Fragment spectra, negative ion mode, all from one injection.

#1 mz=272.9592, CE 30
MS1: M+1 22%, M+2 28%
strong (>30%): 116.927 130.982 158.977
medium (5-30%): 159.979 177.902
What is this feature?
Reads as inorganic or metal-containing ion. Estimated probability 0.80. Eluted at 3.0 min.

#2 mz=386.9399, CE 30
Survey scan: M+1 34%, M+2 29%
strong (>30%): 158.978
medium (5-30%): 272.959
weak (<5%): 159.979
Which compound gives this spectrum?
Reads as inorganic or metal-containing ion. Estimated probability 0.80. Eluted at 2.4 min.

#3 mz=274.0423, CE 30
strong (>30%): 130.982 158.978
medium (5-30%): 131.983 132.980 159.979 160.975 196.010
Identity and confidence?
Reads as inorganic or metal-containing ion. Estimated probability 0.65. The spectrum may be mixed. Eluted at 2.0 min.

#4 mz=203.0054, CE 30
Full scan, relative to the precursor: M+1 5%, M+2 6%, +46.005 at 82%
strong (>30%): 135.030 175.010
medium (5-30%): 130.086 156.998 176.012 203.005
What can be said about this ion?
Losses from the precursor: CO to 175.010, CH2O2 to 156.998. Formula candidates: C5H7N4OS2- (59% of fragment height). Eluted at 3.2 min.

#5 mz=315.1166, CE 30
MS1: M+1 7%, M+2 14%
strong (>30%): 217.067 224.052 [C8H9F3NO3- (C3H9NO2 lost)] 238.069 [C9H11F3NO3- (C2H7NO2 lost)]
medium (5-30%): 196.057 210.073 [C8H11F3NO2-] 218.071 225.054 239.069 269.112 [C10H16F3N2O3- (CH2O2 lost)]
weak (<5%): 157.993
Identity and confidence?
Tentative composition C11H18F3N2O5-. This ion alone may not settle the call. Estimated probability 0.82. Eluted at 2.0 min.

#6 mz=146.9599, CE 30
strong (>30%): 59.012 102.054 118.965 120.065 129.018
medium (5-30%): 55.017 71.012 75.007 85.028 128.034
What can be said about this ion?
Losses from the precursor: CO to 118.965. The spectrum may be mixed. Eluted at 2.9 min.

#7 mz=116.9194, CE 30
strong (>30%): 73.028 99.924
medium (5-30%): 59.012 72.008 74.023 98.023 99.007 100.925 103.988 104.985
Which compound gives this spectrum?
Unassigned. The spectrum may be mixed. Eluted at 2.0 min.

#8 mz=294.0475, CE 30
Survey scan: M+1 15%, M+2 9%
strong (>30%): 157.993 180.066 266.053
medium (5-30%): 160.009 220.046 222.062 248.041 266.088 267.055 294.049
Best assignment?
Losses from the precursor: CO to 266.053, CH2O2 to 248.041, C2H2O3 to 220.046. Eluted at 2.1 min.

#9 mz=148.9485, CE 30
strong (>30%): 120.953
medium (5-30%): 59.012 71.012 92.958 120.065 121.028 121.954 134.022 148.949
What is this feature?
Reads as inorganic or metal-containing ion. Estimated probability 0.80. The spectrum may be mixed. Eluted at 2.3 min.

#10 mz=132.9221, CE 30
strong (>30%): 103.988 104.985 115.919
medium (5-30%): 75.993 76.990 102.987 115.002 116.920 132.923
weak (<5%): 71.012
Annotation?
Reads as inorganic or metal-containing ion. Estimated probability 0.80. The spectrum may be mixed. Eluted at 2.0 min.

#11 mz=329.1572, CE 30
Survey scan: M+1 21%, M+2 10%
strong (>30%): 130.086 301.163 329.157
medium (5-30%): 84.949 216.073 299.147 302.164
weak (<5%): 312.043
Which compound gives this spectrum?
Losses from the precursor: CO to 301.163, CH2O to 299.147. Eluted at 2.2 min.

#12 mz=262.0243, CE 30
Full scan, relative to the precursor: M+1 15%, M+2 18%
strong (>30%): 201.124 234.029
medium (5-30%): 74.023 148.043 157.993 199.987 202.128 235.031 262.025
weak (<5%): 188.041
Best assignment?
Losses from the precursor: CO to 234.029. Low-mass fragments fit 74.023 C2H4NO2-. Eluted at 2.1 min.

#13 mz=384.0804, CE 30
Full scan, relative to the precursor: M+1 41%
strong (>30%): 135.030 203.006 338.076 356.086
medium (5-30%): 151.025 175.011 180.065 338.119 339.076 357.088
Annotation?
Losses from the precursor: CO to 356.086, CH2O2 to 338.076. Formula candidates: C18H14N3O7- (68% of fragment height). Eluted at 2.1 min.

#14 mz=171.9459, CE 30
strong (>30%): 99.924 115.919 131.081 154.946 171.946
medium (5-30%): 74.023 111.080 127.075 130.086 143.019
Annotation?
Unknown. The spectrum may be mixed. Eluted at 2.9 min.

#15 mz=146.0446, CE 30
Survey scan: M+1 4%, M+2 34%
strong (>30%): 59.012 [C2H3O2- (C3H5NO2 lost)] 102.055 [C4H8NO2- (CO2 lost)] 115.919 116.920 128.034 [C5H6NO3- (H2O lost)] 146.044 [C5H8NO4- (precursor)]
medium (5-30%): 57.033 [C3H5O- (C2H3NO3 lost)] 101.059 118.965 129.018 [C5H5O4- (NH3 lost)]
What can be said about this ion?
Ion C5H8NO4-, likely [M-H]- of C5H9NO4; structure open. Estimated probability 0.84. Eluted at 2.0 min.
Chance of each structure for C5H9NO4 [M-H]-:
glutamic acid, NC(CCC(=O)O)C(=O)O: 39%
2-Oxo-4-hydroxy-5-aminovalerate, NCC(O)CC(=O)C(=O)O: 7%
3-Aminopentanedioic acid, NC(CC(=O)O)CC(=O)O: 6%
not listed: 48%

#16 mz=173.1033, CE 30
strong (>30%): 131.081 [C5H11N2O2- (CH2N2 lost)] 154.946
medium (5-30%): 111.080 173.104 [C6H13N4O2- (precursor)]
weak (<5%): 93.033 127.112 144.998
Best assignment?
Likely Arginine, NC(N)=NCCCC(N)C(=O)O (C6H14N4O2, [M-H]-). Class: Carboxylic acids and derivatives. Estimated probability 0.86. Eluted at 2.3 min.
Chance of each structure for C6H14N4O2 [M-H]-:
Arginine, NC(N)=NCCCC(N)C(=O)O: 86%
not listed: 14%

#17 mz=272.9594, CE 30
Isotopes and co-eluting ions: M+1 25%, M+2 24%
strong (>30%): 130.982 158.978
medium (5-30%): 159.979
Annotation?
Reads as inorganic or metal-containing ion. Estimated probability 0.80. Eluted at 1.9 min.

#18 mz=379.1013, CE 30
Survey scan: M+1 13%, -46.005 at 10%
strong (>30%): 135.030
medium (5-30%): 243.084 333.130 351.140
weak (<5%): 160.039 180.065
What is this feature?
Formula candidates: C12H20N4O8P- (61% of fragment height). Eluted at 2.1 min.

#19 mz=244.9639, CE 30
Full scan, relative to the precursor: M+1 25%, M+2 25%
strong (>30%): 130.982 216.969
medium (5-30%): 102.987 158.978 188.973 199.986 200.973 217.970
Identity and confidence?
Reads as inorganic or metal-containing ion. Estimated probability 0.80. Eluted at 1.9 min.

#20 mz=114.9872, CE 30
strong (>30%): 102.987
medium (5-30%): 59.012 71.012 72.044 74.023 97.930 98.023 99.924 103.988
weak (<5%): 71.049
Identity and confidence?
Not annotated. The spectrum may be mixed. Eluted at 2.3 min.

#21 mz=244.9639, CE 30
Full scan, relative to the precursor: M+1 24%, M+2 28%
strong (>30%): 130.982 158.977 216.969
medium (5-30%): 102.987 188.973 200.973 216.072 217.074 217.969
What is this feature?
Reads as inorganic or metal-containing ion. Estimated probability 0.80. Eluted at 2.3 min.

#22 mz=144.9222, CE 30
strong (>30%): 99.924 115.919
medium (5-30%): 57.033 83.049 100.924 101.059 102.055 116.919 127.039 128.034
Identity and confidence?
No confident match or formula. The spectrum may be mixed. Eluted at 2.0 min.

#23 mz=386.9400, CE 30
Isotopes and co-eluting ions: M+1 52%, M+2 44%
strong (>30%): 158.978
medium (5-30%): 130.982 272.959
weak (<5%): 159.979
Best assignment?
Reads as inorganic or metal-containing ion. Estimated probability 0.80. Eluted at 2.0 min.

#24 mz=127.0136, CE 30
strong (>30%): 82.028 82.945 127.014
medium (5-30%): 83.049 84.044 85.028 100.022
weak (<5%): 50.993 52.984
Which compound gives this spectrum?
Tentative composition C4H3N2O3-. May be an in-source fragment. Eluted at 2.0 min.

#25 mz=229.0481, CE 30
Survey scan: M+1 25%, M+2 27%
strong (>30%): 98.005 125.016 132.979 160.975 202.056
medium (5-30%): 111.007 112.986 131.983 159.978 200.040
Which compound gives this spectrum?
Low-mass fragments fit 111.007 C5H3O3-. Eluted at 2.0 min.

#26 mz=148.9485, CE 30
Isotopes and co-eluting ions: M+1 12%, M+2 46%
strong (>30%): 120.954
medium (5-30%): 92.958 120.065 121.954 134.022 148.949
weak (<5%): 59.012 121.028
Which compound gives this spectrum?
Reads as inorganic or metal-containing ion. Estimated probability 0.80. Eluted at 1.9 min.

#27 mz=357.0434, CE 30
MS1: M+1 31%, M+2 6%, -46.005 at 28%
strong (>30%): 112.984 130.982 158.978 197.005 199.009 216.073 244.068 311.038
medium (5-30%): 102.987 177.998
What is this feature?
Losses from the precursor: CH2O2 to 311.038. Eluted at 2.1 min.

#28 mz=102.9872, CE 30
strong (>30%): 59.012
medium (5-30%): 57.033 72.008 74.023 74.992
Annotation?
No confident match or formula. The spectrum may be mixed. Eluted at 2.0 min.

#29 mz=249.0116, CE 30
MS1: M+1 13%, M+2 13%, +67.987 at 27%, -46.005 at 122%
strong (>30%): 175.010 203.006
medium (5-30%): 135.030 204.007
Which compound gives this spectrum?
Losses from the precursor: CH2O2 to 203.006, C2H2O3 to 175.010. Formula candidates: C6H9N4O3S2- (77% of fragment height). Assuming C6H9N4O3S2-: fragment formulas: 203.006 C5H7N4OS2-, 175.010 C4H7N4S2-, 135.030 C5H3N4O-. Eluted at 3.2 min.

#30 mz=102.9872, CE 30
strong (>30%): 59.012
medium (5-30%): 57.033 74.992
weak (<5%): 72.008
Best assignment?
Unknown. The spectrum may be mixed. Eluted at 2.4 min.

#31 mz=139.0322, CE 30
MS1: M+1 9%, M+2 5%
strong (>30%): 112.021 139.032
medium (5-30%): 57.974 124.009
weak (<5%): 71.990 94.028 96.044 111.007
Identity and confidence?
Tentative composition C6H5N2O2-. What was isolated is the M+2 isotope of that ion. Eluted at 2.1 min.

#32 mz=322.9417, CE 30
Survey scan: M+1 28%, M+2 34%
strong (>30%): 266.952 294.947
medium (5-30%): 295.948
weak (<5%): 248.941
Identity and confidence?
Reads as inorganic or metal-containing ion. Estimated probability 0.80. Eluted at 2.0 min.

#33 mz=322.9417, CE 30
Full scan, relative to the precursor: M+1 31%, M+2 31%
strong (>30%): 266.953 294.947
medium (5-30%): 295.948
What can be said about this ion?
Reads as inorganic or metal-containing ion. Estimated probability 0.80. Eluted at 2.3 min.

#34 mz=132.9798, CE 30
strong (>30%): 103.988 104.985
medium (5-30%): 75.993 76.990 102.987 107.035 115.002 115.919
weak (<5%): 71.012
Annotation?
Losses from the precursor: CO to 104.985. Eluted at 2.2 min.

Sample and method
Organism: Mus musculus
Instrument: Thermo Q Exactive Orbitrap
Preparation in this study: 20 mg kidney homogenized in cold methanol with 2-chlorophenylalanine, filtered; HSS T3 reversed-phase UPLC, Q Exactive Orbitrap, positive and negative modes.
This injection: strain: C57BL/6; time: day 21 after surgery; material: kidney; method: negative mode; treatment: sham surgery
Data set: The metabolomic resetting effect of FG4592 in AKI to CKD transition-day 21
